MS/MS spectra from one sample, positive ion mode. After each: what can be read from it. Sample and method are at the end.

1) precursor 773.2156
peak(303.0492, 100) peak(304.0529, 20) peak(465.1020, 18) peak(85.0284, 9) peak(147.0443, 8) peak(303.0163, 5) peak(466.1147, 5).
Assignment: Ion C33H41O21+, likely [M+H]+ of C33H40O21; structure open. Likely class: Flavonoids. RT 114 s.
Possible structures for C33H40O21 [M+H]+ (probability): CC1OC(OC2C(Oc3c(-c4ccc(O)c(O)c4)oc4cc(OC5OC(CO)C(O)C(O)C5O)cc(O)c4c3=O)OC(CO)C(O)C2O)C(O)C(O)C1O 0.08; CC1OC(OCC2OC(Oc3c(-c4ccc(O)cc4)oc4cc(O)c(OC5OC(CO)C(O)C(O)C5O)c(O)c4c3=O)C(O)C(O)C2O)C(O)C(O)C1O 0.04; CC1OC(OCC2OC(Oc3cc(O)c4c(=O)c(OC5OC(CO)C(O)C(O)C5O)c(-c5ccc(O)c(O)c5)oc4c3)C(O)C(O)C2O)C(O)C(O)C1O 0.03; not listed 0.85
Fragment ions: 465.1020 C21H21O12+; 303.0492 C15H11O7+; 147.0443 C9H7O2+; 85.0284 C4H5O2+

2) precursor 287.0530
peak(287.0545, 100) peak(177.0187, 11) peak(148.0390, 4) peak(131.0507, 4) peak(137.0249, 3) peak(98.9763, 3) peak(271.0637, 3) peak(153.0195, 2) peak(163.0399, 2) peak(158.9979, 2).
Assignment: No annotation. RT 136 s.

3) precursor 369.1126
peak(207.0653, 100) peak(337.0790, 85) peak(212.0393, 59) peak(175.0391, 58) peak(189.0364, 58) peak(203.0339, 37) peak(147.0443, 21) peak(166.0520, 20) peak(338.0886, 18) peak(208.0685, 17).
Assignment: Unassigned. RT 154 s.

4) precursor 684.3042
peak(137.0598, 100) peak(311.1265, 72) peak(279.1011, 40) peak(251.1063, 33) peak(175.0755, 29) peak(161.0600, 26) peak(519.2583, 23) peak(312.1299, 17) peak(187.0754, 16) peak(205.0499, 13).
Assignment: Unassigned. RT 159 s.

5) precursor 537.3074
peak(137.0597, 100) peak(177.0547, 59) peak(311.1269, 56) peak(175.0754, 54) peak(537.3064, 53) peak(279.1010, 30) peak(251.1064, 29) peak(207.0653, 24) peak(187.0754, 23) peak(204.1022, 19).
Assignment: Unassigned. RT 160 s.

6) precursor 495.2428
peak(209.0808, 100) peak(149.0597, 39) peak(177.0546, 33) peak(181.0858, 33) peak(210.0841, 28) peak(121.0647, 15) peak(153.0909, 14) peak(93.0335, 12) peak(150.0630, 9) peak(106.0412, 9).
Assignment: Tentative composition C25H36NO9+. What was isolated is the M+1 isotope of that ion. RT 170 s.

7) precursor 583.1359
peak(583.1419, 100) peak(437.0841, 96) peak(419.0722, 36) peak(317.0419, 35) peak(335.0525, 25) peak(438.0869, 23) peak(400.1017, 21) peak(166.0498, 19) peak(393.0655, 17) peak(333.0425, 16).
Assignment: Not annotated. RT 180 s.

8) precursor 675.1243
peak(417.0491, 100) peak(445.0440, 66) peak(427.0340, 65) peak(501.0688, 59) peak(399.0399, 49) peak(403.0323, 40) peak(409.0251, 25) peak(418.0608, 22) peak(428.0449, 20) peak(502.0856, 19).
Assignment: Candidate ion formulas, none certain: C17H32N4O22P+, score 0.11. RT 190 s.

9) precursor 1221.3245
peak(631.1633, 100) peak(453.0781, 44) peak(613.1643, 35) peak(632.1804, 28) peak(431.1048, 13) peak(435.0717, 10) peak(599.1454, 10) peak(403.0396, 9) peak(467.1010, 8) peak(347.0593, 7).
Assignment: Tentative composition C56H62NaO29+. Another ion of the same compound would help confirm this. Much of the strong signal is not assigned to this ion. RT 191 s.

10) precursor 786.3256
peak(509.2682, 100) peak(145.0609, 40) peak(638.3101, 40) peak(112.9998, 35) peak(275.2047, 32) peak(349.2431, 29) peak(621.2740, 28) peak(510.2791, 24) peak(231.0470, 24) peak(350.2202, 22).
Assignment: Low-mass fragments fit 145.0609 C5H9N2O3+. RT 196 s.

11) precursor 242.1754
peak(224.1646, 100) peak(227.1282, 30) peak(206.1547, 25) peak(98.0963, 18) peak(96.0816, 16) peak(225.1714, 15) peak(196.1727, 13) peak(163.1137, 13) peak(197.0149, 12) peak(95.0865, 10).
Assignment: Ion C13H24NO3+, likely [M+H]+ of C13H23NO3; structure open. RT 203 s.
Fragment ions: 224.1646 C13H22NO2+ (loss of H2O); 206.1547 C13H20NO+ (loss of 2 H2O); 98.0963 C6H12N+; 96.0816 C6H10N+; 95.0865 C7H11+

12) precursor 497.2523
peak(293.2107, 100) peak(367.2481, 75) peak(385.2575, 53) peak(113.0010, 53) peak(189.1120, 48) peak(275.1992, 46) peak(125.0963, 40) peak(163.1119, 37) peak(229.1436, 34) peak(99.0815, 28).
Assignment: Low-mass fragments fit 163.1119 C11H15O+, 125.0963 C8H13O+. RT 205 s.

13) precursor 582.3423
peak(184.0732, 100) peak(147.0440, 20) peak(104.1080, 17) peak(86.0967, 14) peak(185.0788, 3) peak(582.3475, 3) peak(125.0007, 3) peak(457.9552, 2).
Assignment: Low-mass fragments fit 86.0967 C5H12N+. Candidate ion formulas, none certain: C32H49NNaO7+, score 0.08. RT 222 s.

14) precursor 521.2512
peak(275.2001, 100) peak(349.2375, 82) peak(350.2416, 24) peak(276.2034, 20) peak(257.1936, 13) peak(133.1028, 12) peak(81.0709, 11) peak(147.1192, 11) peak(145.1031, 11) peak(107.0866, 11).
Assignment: Ion C24H42O10P+, likely [M+H]+ of C24H41O10P; structure open. A better scan would help confirm this. RT 230 s.
Fragment ions: 349.2375 C21H33O4+; 275.2001 C18H27O2+; 81.0709 C6H9+

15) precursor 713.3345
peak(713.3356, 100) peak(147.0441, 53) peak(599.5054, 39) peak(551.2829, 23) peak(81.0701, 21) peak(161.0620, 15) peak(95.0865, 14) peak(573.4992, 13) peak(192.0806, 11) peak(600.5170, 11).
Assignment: Tentative composition C33H54NaO15+. Another ion of the same compound would help confirm this. RT 232 s.
Fragment ions: 713.3356 C33H54NaO15+ (precursor); 551.2829 C27H44NaO10+; 147.0441 C9H7O2+; 95.0865 C7H11+; 81.0701 C6H9+

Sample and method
Organism or sample type: Zea mays with Bacillus subtilis
MS platform: Q-Exactive
Preparation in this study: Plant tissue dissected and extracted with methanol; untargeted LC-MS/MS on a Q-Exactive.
Sample metadata: material: corn plant tissue; treatment: Bacillus subtilis inoculation; extract: methanol
Data set: Corn-Bacillus Interaction V
Repository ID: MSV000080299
